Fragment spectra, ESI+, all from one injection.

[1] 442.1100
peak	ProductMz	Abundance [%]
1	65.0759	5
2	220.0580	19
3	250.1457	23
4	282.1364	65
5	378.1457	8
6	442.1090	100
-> No confident formula. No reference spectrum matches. Elutes at 4.3 min.

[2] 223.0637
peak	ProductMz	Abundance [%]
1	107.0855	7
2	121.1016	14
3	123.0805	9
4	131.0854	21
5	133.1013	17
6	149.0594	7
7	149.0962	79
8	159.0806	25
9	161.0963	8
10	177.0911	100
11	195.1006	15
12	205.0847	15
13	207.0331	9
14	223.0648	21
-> No confident formula. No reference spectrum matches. Elutes at 4.1 min.

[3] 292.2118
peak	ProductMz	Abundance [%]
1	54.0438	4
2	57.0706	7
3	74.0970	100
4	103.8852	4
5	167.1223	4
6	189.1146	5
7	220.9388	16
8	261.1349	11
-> Candidate ion formulas, none certain: C14H30NO5+ (45% of fragment height). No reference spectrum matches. Elutes at 3.7 min.

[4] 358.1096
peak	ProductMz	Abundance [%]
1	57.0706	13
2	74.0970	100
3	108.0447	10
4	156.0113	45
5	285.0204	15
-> No confident formula. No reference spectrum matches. Elutes at 4.1 min.

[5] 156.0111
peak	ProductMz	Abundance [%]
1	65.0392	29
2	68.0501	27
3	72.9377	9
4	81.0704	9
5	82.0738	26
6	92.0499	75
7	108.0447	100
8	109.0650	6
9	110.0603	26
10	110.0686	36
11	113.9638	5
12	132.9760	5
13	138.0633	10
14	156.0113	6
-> Best ion formula, uncertain: C6H6NO2S+. This spectrum alone may not be enough to confirm it. Estimated probability 0.71. Elutes at 4.2 min.
Peak assignments: 65.0392: C5H5+ (CHNO2S lost); 68.0501: C4H6N+ (C2O2S lost); 92.0499: C6H6N+ (O2S lost); 108.0447: C6H6NO+ (OS lost); 113.9638: C3NO2S+ (C3H6 lost); 156.0113: precursor

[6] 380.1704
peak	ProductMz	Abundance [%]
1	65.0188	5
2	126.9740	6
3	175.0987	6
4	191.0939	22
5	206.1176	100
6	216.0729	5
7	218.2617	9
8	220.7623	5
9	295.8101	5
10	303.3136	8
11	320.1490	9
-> Candidate ion formulas, none certain: C19H26NO7+ (48% of fragment height). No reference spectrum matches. Elutes at 3.9 min.

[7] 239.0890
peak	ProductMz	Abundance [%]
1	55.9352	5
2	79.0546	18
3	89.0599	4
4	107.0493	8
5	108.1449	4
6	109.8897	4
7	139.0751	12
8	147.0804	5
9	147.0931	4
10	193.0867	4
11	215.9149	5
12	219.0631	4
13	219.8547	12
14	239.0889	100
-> The ion is C10H16NaO5+. Another ion of the same compound would help confirm this. Elutes at 3.6 min.

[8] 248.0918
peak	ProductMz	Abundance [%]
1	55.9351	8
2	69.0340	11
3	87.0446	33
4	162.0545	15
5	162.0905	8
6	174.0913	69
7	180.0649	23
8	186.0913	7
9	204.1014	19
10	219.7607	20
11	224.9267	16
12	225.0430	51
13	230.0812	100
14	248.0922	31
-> Best ion formula, uncertain: C13H14NO4+. Estimated probability 0.79. Elutes at 3.6 min.
Peak assignments: 69.0340: C4H5O+ (C9H9NO3 lost); 87.0446: C4H7O2+ (C9H7NO2 lost); 162.0545: C9H8NO2+ (C4H6O2 lost); 174.0913: C11H12NO+ (C2H2O3 lost); 186.0913: C12H12NO+ (CH2O3 lost); 230.0812: C13H12NO3+ (H2O lost); 248.0922: precursor

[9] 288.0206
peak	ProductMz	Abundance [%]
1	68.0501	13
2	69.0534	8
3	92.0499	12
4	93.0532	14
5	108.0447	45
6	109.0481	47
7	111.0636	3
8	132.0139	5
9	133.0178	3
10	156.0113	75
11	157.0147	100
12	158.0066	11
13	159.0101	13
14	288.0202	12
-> The ion is C10H11ClN3O3S+. Estimated probability 0.92. Elutes at 4.2 min.
Peak assignments: 68.0501: C4H6N+; 92.0499: C6H6N+ (C4H5ClN2O3S lost); 108.0447: C6H6NO+ (C4H5ClN2O2S lost); 156.0113: C6H6NO2S+ (C4H5ClN2O lost); 159.0101: C4H5N3O2S+•; 288.0202: precursor

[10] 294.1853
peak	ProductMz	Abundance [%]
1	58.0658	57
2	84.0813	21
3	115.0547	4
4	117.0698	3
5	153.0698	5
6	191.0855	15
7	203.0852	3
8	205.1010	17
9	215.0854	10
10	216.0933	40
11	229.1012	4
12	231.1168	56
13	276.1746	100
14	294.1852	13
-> Likely E-10-Hydroxyamitriptyline, CN(C)CCC=C1c2ccccc2CC(O)c2ccccc21 (C20H23NO, [M+H]+). Class: Dibenzocycloheptenes. Estimated probability 0.72. Elutes at 4.1 min.
Peak assignments: 58.0658: C3H8N+ dimethyliminium; 84.0813: C5H10N+; 115.0547: C9H7+ (C11H17NO lost); 153.0698: C12H9+ (C8H15NO lost); 191.0855: C15H11+ (C5H13NO lost); 205.1010: C16H13+ (C4H11NO lost); 216.0933: C17H12+•; 231.1168: C18H15+ (C2H9NO lost); 276.1746: C20H22N+ (H2O lost); 294.1852: precursor
Ranked candidates for C20H23NO [M+H]+: 72% E-10-Hydroxyamitriptyline, CN(C)CCC=C1c2ccccc2CC(O)c2ccccc21; 5% CN(C)CCCC1(O)c2ccccc2C=Cc2ccccc21; 23% not listed

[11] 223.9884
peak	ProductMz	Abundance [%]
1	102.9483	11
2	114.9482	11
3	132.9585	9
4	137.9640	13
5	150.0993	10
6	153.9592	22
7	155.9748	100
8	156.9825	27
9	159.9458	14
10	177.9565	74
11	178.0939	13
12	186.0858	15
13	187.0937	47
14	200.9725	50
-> Likely inorganic or metal-containing ion. Estimated probability 0.80. Elutes at 4.1 min.

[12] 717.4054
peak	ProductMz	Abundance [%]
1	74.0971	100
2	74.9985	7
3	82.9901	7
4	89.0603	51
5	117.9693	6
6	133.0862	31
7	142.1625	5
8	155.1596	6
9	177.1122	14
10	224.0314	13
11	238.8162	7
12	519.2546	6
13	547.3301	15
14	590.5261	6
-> No confident formula. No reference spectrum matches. Elutes at 3.9 min.

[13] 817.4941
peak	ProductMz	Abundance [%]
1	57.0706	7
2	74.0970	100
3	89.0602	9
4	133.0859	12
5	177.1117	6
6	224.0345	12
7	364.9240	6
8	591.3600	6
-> No confident formula. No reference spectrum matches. Elutes at 4.1 min.

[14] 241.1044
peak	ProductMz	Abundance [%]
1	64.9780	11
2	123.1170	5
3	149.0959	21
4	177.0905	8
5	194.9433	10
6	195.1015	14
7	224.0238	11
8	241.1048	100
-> Best ion formula, uncertain: C10H18NaO5+. Another ion of the same compound would help confirm this. Elutes at 3.7 min.

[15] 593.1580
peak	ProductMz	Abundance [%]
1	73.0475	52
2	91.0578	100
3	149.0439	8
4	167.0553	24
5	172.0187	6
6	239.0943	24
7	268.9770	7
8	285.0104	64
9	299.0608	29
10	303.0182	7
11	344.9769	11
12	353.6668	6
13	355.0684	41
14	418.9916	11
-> Likely siloxane background ion. Estimated probability 0.95. Elutes at 3.9 min.

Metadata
MS platform: Q Exactive
Preparation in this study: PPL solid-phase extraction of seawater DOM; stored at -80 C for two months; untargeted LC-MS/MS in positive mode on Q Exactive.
Method: LC-MS/MS positive mode, Q Exactive
Run type: pooled QC
Title: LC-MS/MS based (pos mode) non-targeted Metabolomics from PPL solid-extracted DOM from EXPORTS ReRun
